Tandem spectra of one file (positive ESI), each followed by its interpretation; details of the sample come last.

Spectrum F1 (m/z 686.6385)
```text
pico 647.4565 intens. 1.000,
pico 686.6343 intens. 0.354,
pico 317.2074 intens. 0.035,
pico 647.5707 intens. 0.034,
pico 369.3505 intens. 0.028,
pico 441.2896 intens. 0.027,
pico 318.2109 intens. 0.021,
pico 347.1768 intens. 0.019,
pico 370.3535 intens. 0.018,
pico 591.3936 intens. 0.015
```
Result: The ion is C43H85NNaO3+. Another ion of the same compound would help confirm this. Retention time: 9.1 min.

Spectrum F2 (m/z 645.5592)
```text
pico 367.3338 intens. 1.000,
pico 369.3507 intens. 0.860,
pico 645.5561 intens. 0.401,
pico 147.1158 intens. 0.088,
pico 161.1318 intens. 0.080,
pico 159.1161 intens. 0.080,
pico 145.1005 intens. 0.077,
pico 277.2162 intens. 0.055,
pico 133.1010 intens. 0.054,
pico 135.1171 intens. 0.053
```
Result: A weak lead: CE 18:4, C45H72O2, [M+H]+. Estimated probability 0.58. Retention time: 9.2 min.
Fragment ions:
645.5561: C45H73O2+ precursor
369.3507: C27H45+
367.3338: C27H43+
277.2162: C18H29O2+
161.1318: C12H17+
159.1161: C12H15+
147.1158: C11H15+
145.1005: C11H13+
135.1171: C10H15+
133.1010: C10H13+

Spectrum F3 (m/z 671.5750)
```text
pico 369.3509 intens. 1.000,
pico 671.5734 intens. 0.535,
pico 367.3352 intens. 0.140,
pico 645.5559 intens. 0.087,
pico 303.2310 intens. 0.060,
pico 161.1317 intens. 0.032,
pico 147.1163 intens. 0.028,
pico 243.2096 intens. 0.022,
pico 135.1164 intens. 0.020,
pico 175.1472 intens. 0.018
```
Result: Probably CE 20:5, C47H74O2, as [M+H]+. Estimated probability 0.75. Retention time: 9.2 min.
Fragment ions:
671.5734: C47H75O2+ precursor
645.5559: C45H73O2+ loss of C2H2
369.3509: C27H45+
367.3352: C27H43+
303.2310: C20H31O2+

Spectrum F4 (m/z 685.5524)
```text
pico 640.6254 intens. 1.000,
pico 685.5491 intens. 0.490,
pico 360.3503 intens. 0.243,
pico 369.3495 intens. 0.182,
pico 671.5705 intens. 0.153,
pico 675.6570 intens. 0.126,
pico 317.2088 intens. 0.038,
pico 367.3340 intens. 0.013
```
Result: Best ion formula, uncertain: C45H74NaO3+. A better scan would help confirm this. Much of the strong signal is not assigned to this ion. Retention time: 9.2 min.

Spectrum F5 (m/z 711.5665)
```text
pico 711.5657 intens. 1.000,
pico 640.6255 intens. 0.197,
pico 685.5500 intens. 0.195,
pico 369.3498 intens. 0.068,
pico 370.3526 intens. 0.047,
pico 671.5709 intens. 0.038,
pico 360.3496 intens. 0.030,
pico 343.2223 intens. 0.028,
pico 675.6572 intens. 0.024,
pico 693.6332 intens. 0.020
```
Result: Best ion formula, uncertain: C47H76NaO3+. Estimated probability 0.57. Retention time: 9.2 min.
Fragment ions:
711.5657: C47H76NaO3+ precursor
343.2223: C20H32NaO3+

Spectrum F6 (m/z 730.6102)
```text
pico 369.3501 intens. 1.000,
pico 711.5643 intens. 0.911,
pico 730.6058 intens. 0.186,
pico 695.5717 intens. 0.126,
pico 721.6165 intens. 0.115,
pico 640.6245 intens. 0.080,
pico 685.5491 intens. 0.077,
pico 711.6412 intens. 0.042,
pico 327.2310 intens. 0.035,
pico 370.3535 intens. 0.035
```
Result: A weak lead: CE 22:6;O, C49H76O3, [M+NH4]+. Estimated probability 0.53. Retention time: 9.2 min.
Fragment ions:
730.6058: C49H80NO3+ precursor
695.5717: C49H75O2+ loss of H2O + NH3
685.5491: C47H73O3+ loss of C2H7N
369.3501: C27H45+

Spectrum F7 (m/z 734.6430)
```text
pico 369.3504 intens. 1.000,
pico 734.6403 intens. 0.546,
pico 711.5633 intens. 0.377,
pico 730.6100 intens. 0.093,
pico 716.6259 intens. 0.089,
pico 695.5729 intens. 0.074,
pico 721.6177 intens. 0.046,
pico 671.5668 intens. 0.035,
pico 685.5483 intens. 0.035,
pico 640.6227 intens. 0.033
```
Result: Ion C49H84NO3+, likely [M+NH4]+ of C49H80O3; structure open. A better scan would help confirm this. Estimated probability 0.73. Retention time: 9.2 min.
Fragment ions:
734.6403: C49H84NO3+ precursor
369.3504: C27H45+
Chance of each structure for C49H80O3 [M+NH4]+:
CCCCCc1oc(C=CCCCCCCCCC(=O)OC2CCC3(C)C(=CCC4C3CCC3(C)C(C(C)CCCC(C)C)CCC43)C2)c(C)c1C (0.27)
something else (0.73)

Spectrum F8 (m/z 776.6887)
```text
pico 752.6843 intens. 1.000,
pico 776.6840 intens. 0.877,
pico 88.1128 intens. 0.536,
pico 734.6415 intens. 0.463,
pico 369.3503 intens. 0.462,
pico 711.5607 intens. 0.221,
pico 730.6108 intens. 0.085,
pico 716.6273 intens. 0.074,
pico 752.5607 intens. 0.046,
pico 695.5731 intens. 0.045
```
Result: Neutral losses: C3H6 to 734.6415. Low-mass fragments fit 88.1128 C5H14N+. Retention time: 9.2 min.

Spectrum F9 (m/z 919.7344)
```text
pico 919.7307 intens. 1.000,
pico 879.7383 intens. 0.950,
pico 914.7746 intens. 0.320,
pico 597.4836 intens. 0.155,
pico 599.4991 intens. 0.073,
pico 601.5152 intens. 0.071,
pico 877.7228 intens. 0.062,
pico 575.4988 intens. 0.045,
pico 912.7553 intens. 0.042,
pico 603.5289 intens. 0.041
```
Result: Best ion formula, uncertain: C57H100NaO7+. Retention time: 9.2 min.
Fragment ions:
919.7307: C57H100NaO7+ precursor
877.7228: C55H98NaO6+ loss of C2H2O

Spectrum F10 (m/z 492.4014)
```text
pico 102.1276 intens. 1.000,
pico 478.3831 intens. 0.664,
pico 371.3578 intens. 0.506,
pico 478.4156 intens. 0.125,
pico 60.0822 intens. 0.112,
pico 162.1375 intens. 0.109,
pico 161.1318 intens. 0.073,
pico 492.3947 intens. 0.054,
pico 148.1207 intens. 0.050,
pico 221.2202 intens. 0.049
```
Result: Best ion formula, uncertain: C30H54NO4+. A better scan would help confirm this. Retention time: 9.2 min.

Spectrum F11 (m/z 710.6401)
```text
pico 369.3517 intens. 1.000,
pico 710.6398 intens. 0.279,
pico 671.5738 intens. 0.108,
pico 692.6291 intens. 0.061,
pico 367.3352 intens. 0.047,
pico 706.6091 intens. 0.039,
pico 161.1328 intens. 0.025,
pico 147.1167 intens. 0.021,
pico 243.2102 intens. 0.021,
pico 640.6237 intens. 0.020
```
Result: Ranked ion formulas (unconfirmed): C47H84NO3+ 0.77; C42H84N3O5+ 0.22. If C47H84NO3+: assigned ions: 692.6291 C47H82NO2+, 369.3517 C27H45+, 367.3352 C27H43+. Retention time: 9.2 min.

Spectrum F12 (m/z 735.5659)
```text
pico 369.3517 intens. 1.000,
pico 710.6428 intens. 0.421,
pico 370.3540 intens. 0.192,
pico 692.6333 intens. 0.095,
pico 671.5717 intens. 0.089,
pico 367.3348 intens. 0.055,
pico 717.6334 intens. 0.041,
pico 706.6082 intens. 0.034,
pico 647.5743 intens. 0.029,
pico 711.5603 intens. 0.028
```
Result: A weak lead: CE 22:6;O, C49H76O3, [M+Na]+. Another ion of the same compound would help confirm this. Estimated probability 0.69. Retention time: 9.2 min.
Fragment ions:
369.3517: C27H45+

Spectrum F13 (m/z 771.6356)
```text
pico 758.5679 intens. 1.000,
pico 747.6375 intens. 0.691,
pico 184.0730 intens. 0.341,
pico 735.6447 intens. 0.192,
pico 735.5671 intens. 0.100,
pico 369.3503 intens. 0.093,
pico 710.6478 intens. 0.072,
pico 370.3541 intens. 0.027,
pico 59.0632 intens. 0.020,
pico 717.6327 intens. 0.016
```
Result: Best ion formula, uncertain: C44H88N2O6P+. Retention time: 9.2 min.

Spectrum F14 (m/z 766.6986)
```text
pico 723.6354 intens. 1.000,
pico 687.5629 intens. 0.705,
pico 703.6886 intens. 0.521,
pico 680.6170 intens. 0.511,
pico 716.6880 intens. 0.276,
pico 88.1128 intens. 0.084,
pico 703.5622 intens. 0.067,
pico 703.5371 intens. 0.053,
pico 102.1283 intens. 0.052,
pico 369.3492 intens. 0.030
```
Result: Low-mass fragments fit 102.1283 C6H16N+, 88.1128 C5H14N+. Retention time: 9.3 min.

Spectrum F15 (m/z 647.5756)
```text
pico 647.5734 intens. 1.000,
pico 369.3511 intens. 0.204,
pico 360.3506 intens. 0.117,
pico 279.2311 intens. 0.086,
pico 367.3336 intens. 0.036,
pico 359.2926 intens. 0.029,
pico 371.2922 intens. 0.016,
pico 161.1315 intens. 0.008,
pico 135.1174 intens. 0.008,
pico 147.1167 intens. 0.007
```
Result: A weak lead: CE 18:3, C45H74O2, [M+H]+. Estimated probability 0.50. Retention time: 9.3 min.
Fragment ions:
647.5734: C45H75O2+ precursor
371.2922: C25H39O2+
369.3511: C27H45+
367.3336: C27H43+
359.2926: C24H39O2+
279.2311: C18H31O2+

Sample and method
Organism or sample type: Homo sapiens
Material: plasma
Dataset: Metabolomics Workbench ST000668 - GNPS - Diet manipulation on the lipidome
